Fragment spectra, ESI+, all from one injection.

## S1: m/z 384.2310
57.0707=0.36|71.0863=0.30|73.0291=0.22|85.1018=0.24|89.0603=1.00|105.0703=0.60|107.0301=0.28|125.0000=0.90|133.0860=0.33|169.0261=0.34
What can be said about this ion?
Fragments with one fitting formula: 105.0703 C8H9+, 89.0603 C4H9O2+, 85.1018 C6H13+, 73.0291 C3H5O2+, 71.0863 C5H11+, 57.0707 C4H9+. No formula scored well. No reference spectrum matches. It comes off at 1496 s.

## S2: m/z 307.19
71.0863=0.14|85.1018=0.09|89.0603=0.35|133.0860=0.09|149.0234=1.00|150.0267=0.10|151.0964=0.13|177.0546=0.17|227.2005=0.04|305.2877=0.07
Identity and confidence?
Fragments with one fitting formula: 89.0603 C4H9O2+, 85.1018 C6H13+, 71.0863 C5H11+. No formula scored well. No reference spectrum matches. It comes off at 1498 s.

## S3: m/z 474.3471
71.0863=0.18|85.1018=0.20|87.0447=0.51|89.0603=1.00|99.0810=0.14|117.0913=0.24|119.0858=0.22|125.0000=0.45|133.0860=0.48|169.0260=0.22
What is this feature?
Fragments with one fitting formula: 119.0858 C9H11+, 117.0913 C6H13O2+, 99.0810 C6H11O+, 89.0603 C4H9O2+, 87.0447 C4H7O2+, 85.1018 C6H13+, 71.0863 C5H11+. No formula scored well. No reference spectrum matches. It comes off at 1497 s.

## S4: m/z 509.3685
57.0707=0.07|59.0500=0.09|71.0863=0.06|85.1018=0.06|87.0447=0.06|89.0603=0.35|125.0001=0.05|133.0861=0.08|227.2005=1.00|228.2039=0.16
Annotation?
Fragments with one fitting formula: 89.0603 C4H9O2+, 87.0447 C4H7O2+, 85.1018 C6H13+, 71.0863 C5H11+, 59.0500 C3H7O+, 57.0707 C4H9+. No formula scored well. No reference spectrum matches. It comes off at 1499 s.

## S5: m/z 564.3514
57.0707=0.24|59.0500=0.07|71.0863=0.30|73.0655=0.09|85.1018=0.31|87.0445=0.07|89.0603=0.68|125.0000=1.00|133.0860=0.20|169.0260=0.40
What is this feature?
Fragments with one fitting formula: 89.0603 C4H9O2+, 87.0445 C4H7O2+, 85.1018 C6H13+, 73.0655 C4H9O+, 71.0863 C5H11+, 59.0500 C3H7O+, 57.0707 C4H9+. No formula scored well. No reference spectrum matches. It comes off at 1499 s.

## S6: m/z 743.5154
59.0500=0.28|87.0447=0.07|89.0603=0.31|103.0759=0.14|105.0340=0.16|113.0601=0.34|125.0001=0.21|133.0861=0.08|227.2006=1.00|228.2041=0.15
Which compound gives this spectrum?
Fragments with one fitting formula: 113.0601 C6H9O2+, 103.0759 C5H11O2+, 89.0603 C4H9O2+, 87.0447 C4H7O2+, 59.0500 C3H7O+. No formula scored well. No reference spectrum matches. It comes off at 1498 s.

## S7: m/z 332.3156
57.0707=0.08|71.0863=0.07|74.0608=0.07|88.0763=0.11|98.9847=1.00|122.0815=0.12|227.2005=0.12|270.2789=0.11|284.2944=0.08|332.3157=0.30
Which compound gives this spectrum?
Fragments with one fitting formula: 122.0815 C4H12NO3+, 88.0763 C4H10NO+, 74.0608 C3H8NO+, 71.0863 C5H11+, 57.0707 C4H9+. No formula scored well. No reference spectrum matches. It comes off at 1497 s.

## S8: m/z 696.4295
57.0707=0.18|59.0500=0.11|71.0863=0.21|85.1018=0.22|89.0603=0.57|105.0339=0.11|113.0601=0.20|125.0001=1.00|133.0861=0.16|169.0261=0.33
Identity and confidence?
Fragments with one fitting formula: 113.0601 C6H9O2+, 89.0603 C4H9O2+, 85.1018 C6H13+, 71.0863 C5H11+, 59.0500 C3H7O+, 57.0707 C4H9+. No formula scored well. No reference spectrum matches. It comes off at 1497 s.

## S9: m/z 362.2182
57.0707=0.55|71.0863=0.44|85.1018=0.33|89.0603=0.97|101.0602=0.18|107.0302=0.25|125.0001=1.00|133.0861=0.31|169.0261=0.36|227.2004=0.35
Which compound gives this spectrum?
Fragments with one fitting formula: 101.0602 C5H9O2+, 89.0603 C4H9O2+, 85.1018 C6H13+, 71.0863 C5H11+, 57.0707 C4H9+. No formula scored well. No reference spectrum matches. It comes off at 1500 s.

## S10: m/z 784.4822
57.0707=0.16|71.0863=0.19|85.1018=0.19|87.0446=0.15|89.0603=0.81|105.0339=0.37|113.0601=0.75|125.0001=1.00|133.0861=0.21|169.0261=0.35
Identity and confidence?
Fragments with one fitting formula: 113.0601 C6H9O2+, 89.0603 C4H9O2+, 87.0446 C4H7O2+, 85.1018 C6H13+, 71.0863 C5H11+, 57.0707 C4H9+. No formula scored well. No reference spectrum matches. It comes off at 1495 s.

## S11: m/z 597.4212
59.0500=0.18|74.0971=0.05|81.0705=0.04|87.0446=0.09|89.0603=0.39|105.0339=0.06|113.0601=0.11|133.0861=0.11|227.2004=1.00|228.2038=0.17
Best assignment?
Fragments with one fitting formula: 113.0601 C6H9O2+, 89.0603 C4H9O2+, 87.0446 C4H7O2+, 74.0971 C4H12N+, 59.0500 C3H7O+. No formula scored well. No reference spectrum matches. It comes off at 1499 s.

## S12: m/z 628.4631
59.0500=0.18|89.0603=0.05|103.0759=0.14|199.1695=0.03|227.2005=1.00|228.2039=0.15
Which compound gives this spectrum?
Fragments with one fitting formula: 103.0759 C5H11O2+, 89.0603 C4H9O2+, 59.0500 C3H7O+. No formula scored well. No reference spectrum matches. It comes off at 1500 s.

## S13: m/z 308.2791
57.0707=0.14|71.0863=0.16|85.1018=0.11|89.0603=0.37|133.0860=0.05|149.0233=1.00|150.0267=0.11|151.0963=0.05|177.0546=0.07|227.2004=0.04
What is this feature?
Fragments with one fitting formula: 89.0603 C4H9O2+, 85.1018 C6H13+, 71.0863 C5H11+, 57.0707 C4H9+. No formula scored well. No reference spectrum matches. It comes off at 1501 s.

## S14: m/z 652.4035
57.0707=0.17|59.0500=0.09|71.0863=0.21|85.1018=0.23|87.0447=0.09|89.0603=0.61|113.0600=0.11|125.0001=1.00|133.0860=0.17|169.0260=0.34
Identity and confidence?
Fragments with one fitting formula: 113.0600 C6H9O2+, 89.0603 C4H9O2+, 87.0447 C4H7O2+, 85.1018 C6H13+, 71.0863 C5H11+, 59.0500 C3H7O+, 57.0707 C4H9+. No formula scored well. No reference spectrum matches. It comes off at 1496 s.

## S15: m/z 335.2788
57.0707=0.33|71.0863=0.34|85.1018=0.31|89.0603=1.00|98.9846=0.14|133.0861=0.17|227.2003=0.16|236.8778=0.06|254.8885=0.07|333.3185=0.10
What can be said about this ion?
Fragments with one fitting formula: 89.0603 C4H9O2+, 85.1018 C6H13+, 71.0863 C5H11+, 57.0707 C4H9+. No formula scored well. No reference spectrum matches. It comes off at 1496 s.

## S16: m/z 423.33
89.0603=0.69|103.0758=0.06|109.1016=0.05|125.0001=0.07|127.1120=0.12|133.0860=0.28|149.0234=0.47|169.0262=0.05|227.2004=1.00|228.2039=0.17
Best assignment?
Fragments with one fitting formula: 127.1120 C8H15O+, 109.1016 C8H13+, 103.0758 C5H11O2+, 89.0603 C4H9O2+. No formula scored well. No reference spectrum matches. It comes off at 1497 s.

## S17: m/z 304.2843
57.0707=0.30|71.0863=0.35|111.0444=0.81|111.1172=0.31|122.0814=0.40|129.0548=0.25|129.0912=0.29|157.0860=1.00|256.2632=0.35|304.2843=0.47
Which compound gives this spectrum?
Fragments with one fitting formula: 122.0814 C4H12NO3+, 71.0863 C5H11+, 57.0707 C4H9+. No formula scored well. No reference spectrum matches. It comes off at 1496 s.

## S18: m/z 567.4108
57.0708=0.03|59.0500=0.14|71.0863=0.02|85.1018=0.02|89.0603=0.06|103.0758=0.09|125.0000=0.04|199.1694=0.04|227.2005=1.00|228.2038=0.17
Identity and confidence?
Fragments with one fitting formula: 103.0758 C5H11O2+, 89.0603 C4H9O2+, 59.0500 C3H7O+. No formula scored well. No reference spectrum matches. It comes off at 1499 s.

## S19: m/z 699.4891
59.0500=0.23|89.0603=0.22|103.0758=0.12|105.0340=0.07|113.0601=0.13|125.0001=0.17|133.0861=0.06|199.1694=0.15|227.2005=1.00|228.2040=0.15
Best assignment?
Fragments with one fitting formula: 113.0601 C6H9O2+, 103.0758 C5H11O2+, 89.0603 C4H9O2+, 59.0500 C3H7O+. No formula scored well. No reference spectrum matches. It comes off at 1500 s.

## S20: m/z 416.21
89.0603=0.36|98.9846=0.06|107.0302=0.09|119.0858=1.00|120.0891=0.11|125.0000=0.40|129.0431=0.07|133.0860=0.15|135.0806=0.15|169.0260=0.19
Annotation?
Fragments with one fitting formula: 119.0858 C9H11+, 89.0603 C4H9O2+. No formula scored well. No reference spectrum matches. It comes off at 1494 s.

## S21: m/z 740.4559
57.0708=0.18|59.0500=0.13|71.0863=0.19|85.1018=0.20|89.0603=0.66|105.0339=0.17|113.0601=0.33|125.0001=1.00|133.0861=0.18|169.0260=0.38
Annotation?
Fragments with one fitting formula: 113.0601 C6H9O2+, 89.0603 C4H9O2+, 85.1018 C6H13+, 71.0863 C5H11+, 59.0500 C3H7O+, 57.0708 C4H9+. No formula scored well. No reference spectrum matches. It comes off at 1498 s.

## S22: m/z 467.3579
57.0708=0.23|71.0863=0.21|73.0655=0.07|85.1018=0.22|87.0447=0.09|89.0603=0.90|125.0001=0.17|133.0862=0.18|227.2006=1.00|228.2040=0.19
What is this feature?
Fragments with one fitting formula: 89.0603 C4H9O2+, 87.0447 C4H7O2+, 85.1018 C6H13+, 73.0655 C4H9O+, 71.0863 C5H11+, 57.0708 C4H9+. No formula scored well. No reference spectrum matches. It comes off at 1498 s.

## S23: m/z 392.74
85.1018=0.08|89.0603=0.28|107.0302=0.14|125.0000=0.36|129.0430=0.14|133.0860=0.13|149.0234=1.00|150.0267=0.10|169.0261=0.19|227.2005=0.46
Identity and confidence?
Fragments with one fitting formula: 89.0603 C4H9O2+, 85.1018 C6H13+. No formula scored well. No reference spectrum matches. It comes off at 1498 s.

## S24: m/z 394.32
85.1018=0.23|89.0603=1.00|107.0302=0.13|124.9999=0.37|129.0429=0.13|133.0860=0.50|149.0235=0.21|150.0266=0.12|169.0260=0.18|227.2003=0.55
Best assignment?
Fragments with one fitting formula: 89.0603 C4H9O2+, 85.1018 C6H13+. No formula scored well. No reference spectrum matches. It comes off at 1499 s.

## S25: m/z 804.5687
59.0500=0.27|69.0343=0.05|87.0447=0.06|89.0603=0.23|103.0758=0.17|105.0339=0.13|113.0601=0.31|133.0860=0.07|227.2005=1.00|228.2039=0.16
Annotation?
Fragments with one fitting formula: 113.0601 C6H9O2+, 103.0758 C5H11O2+, 89.0603 C4H9O2+, 87.0447 C4H7O2+, 59.0500 C3H7O+. No formula scored well. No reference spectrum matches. It comes off at 1500 s.

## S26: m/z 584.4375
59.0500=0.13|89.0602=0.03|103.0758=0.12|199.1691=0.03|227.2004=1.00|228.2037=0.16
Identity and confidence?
Fragments with one fitting formula: 103.0758 C5H11O2+, 59.0500 C3H7O+. No formula scored well. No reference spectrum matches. It comes off at 1501 s.

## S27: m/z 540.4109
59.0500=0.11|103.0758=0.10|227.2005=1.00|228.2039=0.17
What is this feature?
Fragments with one fitting formula: 103.0758 C5H11O2+, 59.0500 C3H7O+. No formula scored well. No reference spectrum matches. It comes off at 1497 s.

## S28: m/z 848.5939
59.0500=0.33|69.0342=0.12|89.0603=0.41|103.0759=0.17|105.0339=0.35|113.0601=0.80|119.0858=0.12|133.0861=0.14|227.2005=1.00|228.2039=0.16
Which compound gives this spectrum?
Fragments with one fitting formula: 119.0858 C9H11+, 113.0601 C6H9O2+, 103.0759 C5H11O2+, 89.0603 C4H9O2+, 69.0342 C4H5O+, 59.0500 C3H7O+. No formula scored well. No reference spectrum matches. It comes off at 1499 s.

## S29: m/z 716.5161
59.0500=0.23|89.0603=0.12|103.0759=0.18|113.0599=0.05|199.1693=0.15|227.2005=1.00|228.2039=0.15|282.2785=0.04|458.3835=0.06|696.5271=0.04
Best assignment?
Fragments with one fitting formula: 113.0599 C6H9O2+, 103.0759 C5H11O2+, 89.0603 C4H9O2+, 59.0500 C3H7O+. No formula scored well. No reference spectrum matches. It comes off at 1501 s.

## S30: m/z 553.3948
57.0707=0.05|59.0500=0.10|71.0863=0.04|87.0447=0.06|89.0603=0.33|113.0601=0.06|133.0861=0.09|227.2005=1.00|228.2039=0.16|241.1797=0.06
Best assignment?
Fragments with one fitting formula: 113.0601 C6H9O2+, 89.0603 C4H9O2+, 87.0447 C4H7O2+, 59.0500 C3H7O+. No formula scored well. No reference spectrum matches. It comes off at 1498 s.

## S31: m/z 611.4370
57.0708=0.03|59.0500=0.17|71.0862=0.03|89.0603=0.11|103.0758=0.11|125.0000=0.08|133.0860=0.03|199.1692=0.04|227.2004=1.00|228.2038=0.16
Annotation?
Fragments with one fitting formula: 103.0758 C5H11O2+, 89.0603 C4H9O2+, 59.0500 C3H7O+. No formula scored well. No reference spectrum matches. It comes off at 1499 s.

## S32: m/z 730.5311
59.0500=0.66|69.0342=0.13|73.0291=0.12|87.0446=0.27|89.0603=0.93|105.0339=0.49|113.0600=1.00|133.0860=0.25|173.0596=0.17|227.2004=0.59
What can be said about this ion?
Fragments with one fitting formula: 113.0600 C6H9O2+, 89.0603 C4H9O2+, 87.0446 C4H7O2+, 73.0291 C3H5O2+, 69.0342 C4H5O+, 59.0500 C3H7O+. No formula scored well. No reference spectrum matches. It comes off at 1498 s.

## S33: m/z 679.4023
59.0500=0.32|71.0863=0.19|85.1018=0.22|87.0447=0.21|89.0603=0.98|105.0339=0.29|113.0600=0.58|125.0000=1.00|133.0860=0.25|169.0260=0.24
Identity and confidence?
Fragments with one fitting formula: 113.0600 C6H9O2+, 89.0603 C4H9O2+, 87.0447 C4H7O2+, 85.1018 C6H13+, 71.0863 C5H11+, 59.0500 C3H7O+. No formula scored well. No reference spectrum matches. It comes off at 1494 s.

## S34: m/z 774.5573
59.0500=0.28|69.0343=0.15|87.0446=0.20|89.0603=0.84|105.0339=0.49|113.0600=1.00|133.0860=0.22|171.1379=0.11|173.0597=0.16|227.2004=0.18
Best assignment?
Fragments with one fitting formula: 113.0600 C6H9O2+, 89.0603 C4H9O2+, 87.0446 C4H7O2+, 69.0343 C4H5O+, 59.0500 C3H7O+. No formula scored well. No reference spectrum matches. It comes off at 1499 s.

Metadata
Species: Theonella swinhoei
Instrument: Q Exactive
Preparation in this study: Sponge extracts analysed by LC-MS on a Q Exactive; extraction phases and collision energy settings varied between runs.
Study design: Extracts of Theonella swinhoei (white chemotype) sponges from Israel and Japan were analysed by LC-MS to study production of theonellamide peptides. Runs cover whole sponge, separated cell fractions and different extraction or acquisition settings.
Dataset: Theonella swinhoei (white chemotype)
